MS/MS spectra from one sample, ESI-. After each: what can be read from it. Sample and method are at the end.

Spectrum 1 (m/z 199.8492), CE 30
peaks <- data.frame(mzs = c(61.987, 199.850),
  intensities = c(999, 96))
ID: Likely inorganic or metal-containing ion. This scan alone may not settle the call. (p = 0.78). tR 660 s.

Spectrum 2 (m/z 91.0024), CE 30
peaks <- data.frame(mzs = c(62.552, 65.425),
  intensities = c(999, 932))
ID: Likely inorganic or metal-containing ion. This scan alone may not settle the call. (p = 0.77). tR 693 s.

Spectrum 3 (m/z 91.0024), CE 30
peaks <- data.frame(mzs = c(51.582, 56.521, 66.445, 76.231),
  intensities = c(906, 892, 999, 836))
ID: Likely inorganic or metal-containing ion. This scan alone may not settle the call. (p = 0.69). tR 686 s.

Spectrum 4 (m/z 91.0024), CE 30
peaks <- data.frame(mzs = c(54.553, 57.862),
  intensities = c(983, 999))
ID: Likely inorganic or metal-containing ion. This scan alone may not settle the call. (p = 0.67). tR 690 s.

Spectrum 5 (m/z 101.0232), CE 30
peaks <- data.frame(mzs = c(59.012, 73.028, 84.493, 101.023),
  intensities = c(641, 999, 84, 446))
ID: Composition C4H5O3-; not identified further. (p = 0.91). tR 668 s.
Fragment ions: 59.012: C2H3O2- (C2H2O lost) | 73.028: C3H5O2- (CO lost) | 101.023: precursor

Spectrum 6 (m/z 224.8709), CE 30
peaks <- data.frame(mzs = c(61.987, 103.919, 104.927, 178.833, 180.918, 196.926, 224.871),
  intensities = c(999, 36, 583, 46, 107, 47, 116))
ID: Likely inorganic or metal-containing ion. (p = 0.80) The spectrum may be mixed. tR 658 s.

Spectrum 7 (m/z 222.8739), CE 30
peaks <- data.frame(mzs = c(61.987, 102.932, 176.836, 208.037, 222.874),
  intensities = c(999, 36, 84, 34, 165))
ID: Likely inorganic or metal-containing ion. (p = 0.80). tR 680 s.

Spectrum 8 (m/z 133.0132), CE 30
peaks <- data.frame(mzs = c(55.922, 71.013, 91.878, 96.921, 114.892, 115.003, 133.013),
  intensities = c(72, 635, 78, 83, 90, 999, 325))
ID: Composition C4H5O5-; not identified further. This scan alone may not settle the call. (p = 0.95). tR 681 s.
Fragment ions: 71.013: C3H3O2- (CH2O3 lost) | 115.003: C4H3O4- (H2O lost) | 133.013: precursor

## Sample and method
Source: Arabidopsis thaliana
Mass spectrometer: Thermo Q Exactive HF hybrid Orbitrap
Preparation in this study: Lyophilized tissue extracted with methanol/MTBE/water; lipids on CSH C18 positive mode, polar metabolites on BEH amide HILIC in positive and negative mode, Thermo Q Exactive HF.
Method: HILIC amide, negative mode
Material: plant tissue
Data set: Arabidopsis Nit1 knockout metabolomics
Accession: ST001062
